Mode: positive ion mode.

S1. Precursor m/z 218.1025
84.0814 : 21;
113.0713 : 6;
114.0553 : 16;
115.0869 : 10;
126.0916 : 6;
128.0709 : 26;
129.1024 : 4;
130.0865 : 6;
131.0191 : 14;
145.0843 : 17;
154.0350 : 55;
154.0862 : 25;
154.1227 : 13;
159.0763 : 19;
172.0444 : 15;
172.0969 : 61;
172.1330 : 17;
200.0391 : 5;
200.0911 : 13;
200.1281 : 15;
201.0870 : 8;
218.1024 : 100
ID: Mass differences fit CH2O2 to 172.0969, CH2O2 + H2O to 154.0862. Main product ions: 172.0969 C8H14NO3+, 128.0709 C6H10NO2+. The ion is C9H16NO5+. RT = 23 s

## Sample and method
Organism: Mus musculus
MS platform: Q Exactive
Health: healthy
Material: feces
Time: day 0
Treatment: iron-deficient diet
Method: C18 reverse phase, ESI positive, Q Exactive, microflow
Extract: methanol-water (4:1)
Study: 09182020 Mouse diet study microflow
Accession: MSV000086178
